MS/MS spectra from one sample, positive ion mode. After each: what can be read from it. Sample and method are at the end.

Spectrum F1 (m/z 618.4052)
strong (>30%): 185.1169 [C10H17O3+]
medium (5-30%): 89.0593 [C4H9O2+] 95.0851 [C7H11+] 167.1063 [C10H15O2+] 199.1325 [C11H19O3+]
weak (<5%): 73.0280 87.0435 103.0385 123.0796 133.0850 141.0901 169.1209 211.1316 229.1438
ID: Tentative composition C28H60NO13+. The call may need more than this one scan. tR 12.5 min.

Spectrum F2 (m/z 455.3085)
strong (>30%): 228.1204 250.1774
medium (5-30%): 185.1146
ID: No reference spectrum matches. Tentative formulas, best first: C22H44N2NaO6+ (94% of fragment height). tR 15.2 min.

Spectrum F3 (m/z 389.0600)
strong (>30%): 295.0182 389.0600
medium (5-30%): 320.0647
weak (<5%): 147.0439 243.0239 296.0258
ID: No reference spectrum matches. Tentative formulas, best first: C13H19NaO10P+ (79% of fragment height). If right, neutral C13H19O10P, [M+Na]+. Assuming C13H19NaO10P+: fragments: 295.0182 C7H13NaO9P+, 243.0239 C4H13NaO8P+. tR 16.1 min.

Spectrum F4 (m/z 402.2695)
strong (>30%): 59.0489 [C3H7O+] 89.0594 [C4H9O2+] 103.0751 [C5H11O2+] 133.0857 [C6H13O3+]
medium (5-30%): 87.0433 [C4H7O2+] 147.1015 [C7H15O3+] 177.1119 [C8H17O4+]
weak (<5%): 83.9620 107.0696 [C4H11O3+] 148.0238 149.8674 197.2219 219.7966 352.7367
ID: [M+NH4]+ of C17H36O9, probably COCCOCCOCCOCCOCCOCCOCCOCCO. tR 6.3 min.
Possible structures for C17H36O9 [M+NH4]+ (probability): COCCOCCOCCOCCOCCOCCOCCOCCO (74%); not listed (26%)

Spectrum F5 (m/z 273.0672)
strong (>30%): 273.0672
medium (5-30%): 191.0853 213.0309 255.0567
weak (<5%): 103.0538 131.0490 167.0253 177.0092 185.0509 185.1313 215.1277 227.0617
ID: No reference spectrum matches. Formula: undetermined. Precursor loses H2O to 255.0567. Small ions: 103.0538 C8H7+. tR 9.2 min.

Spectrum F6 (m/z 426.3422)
strong (>30%): 59.0490 [C3H7O+] 101.0959 [C6H13O+] 117.0910 [C6H13O2+]
medium (5-30%): 83.0847 [C6H11+] 159.1362 210.1829 211.1861 262.7142 273.1846 370.1619
weak (<5%): 69.9755 72.9428 82.8843 85.0125 88.9527 99.8598 108.9568 109.1004 [C8H13+] 111.1040 124.8924 163.9795 169.9662 179.8256 194.1279 284.8604 284.8862 305.9503 394.9541 407.6645 418.2415
ID: Ion C21H48NO7+, likely [M+NH4]+ of C21H44O7; structure open. Likely class: Organooxygen compounds. This scan alone may not settle the call. tR 15.6 min.
Possible structures for C21H44O7 [M+NH4]+ (probability): CC(O)COC(C)COC(C)COC(C)COC(C)COC(C)COC(C)C (in silico) (9%); CC(C)OC(C)COC(C)COC(C)COC(C)COC(C)COC(C)CO (4%); not listed (87%)

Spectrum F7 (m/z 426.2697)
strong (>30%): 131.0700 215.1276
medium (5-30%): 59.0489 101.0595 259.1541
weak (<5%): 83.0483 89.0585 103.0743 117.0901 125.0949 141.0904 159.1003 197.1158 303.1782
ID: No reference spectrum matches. Tentative formulas, best first: C19H40NO9+ (57% of fragment height). Small ions: 131.0700 C6H11O3+, 101.0595 C5H9O2+, 59.0489 C3H7O+. tR 10.2 min.

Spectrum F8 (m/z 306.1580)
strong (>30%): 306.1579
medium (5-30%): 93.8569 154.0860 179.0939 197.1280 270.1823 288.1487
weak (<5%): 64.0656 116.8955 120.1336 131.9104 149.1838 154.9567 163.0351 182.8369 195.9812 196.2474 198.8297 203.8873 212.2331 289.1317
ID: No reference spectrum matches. Tentative formulas, best first: C12H25N3O4P+ (27% of fragment height). Precursor loses NH3 to 289.1317. Small ions: 154.0860 C8H12NO2+. tR 1.2 min.

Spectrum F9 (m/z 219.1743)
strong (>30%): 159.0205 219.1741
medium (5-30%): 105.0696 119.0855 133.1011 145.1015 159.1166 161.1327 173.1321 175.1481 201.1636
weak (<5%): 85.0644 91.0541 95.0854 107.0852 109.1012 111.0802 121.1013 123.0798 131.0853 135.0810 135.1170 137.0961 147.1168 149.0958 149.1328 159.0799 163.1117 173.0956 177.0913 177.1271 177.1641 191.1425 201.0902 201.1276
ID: The ion is C15H23O+. tR 8.9 min.

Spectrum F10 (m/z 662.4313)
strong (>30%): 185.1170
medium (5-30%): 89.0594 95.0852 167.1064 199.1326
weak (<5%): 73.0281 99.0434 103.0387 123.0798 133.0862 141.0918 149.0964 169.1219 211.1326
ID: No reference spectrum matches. Tentative formulas, best first: C30H64NO14+ (85% of fragment height). If right, neutral C30H60O14, [M+NH4]+. Assuming C30H64NO14+: peaks explained: 211.1326 C12H19O3+, 199.1326 C11H19O3+, 185.1170 C10H17O3+, 167.1064 C10H15O2+, 133.0862 C6H13O3+, 95.0852 C7H11+, 89.0594 C4H9O2+. tR 12.7 min.

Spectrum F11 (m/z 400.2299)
strong (>30%): 185.1146 [C8H18NaO3+] 228.1203 [C9H19NNaO4+]
medium (5-30%): 195.0988 [C9H16NaO3+] 382.2195 [C18H33NNaO6+ (H2O lost)]
ID: Ion C18H35NNaO7+, likely [M+Na]+ of C18H35NO7; structure open. tR 12.6 min.

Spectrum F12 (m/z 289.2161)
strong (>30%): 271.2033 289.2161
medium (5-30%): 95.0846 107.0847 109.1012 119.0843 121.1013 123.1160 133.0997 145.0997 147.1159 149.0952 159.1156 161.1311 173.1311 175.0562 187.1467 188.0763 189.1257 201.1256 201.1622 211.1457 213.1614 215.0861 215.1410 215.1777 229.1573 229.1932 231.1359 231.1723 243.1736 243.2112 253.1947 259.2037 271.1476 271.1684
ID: The ion is C19H29O2+. tR 17.1 min.

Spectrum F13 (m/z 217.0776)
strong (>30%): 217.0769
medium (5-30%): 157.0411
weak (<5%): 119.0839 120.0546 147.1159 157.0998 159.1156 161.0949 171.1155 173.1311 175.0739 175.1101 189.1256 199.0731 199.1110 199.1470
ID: Tentative composition C13H14OP+. The call may need more than this one scan. tR 9.2 min.

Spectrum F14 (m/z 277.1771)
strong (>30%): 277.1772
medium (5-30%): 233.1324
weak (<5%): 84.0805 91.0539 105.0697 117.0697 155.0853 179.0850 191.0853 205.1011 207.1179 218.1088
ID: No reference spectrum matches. Formula: undetermined. Small ions: 84.0805 C5H10N+. tR 10.4 min.

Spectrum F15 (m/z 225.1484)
strong (>30%): 99.0437 [C5H7O2+] 167.1064 [C10H15O2+ (C3H6O lost)] 183.1376 [C11H19O2+ (C2H2O lost)] 225.1462 [precursor]
medium (5-30%): 71.0484 [C4H7O+] 95.0846 [C7H11+] 100.1106 105.0322 107.0853 [C8H11+] 109.0643 [C7H9O+] 109.0998 113.0950 [C7H13O+] 121.1002 [C9H13+] 123.0803 [C8H11O+] 123.1158 [C9H15+] 125.0953 [C8H13O+] 147.1154 149.0968 [C10H13O+ (C3H8O2 lost)] 163.0727 165.1268 [C11H17O+ (C2H4O2 lost)] 179.1043 189.1250 207.1372 [C13H19O2+ (H2O lost)]
weak (<5%): 79.9226 94.8726 124.0379 125.0587 [C7H9O2+] 147.0792 [C10H11O+ (C3H10O2 lost)] 153.0691 183.1148 195.2507 210.1001 212.2258
ID: Ion C13H21O3+, likely [M+H]+ of C13H20O3; structure open. tR 7.6 min.

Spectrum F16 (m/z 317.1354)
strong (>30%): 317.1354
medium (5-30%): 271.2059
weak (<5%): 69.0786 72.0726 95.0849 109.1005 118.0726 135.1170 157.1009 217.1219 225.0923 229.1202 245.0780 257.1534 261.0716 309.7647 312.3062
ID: Tentative composition C16H22NaO5+. tR 15.8 min.

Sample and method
Source given for the study: environmental samples
Instrument: Q Exactive
Preparation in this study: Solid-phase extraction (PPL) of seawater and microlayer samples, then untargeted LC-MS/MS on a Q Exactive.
Run details: extract: solid-phase extraction (PPL); material: filter; setting: seaspray mesocosm
Data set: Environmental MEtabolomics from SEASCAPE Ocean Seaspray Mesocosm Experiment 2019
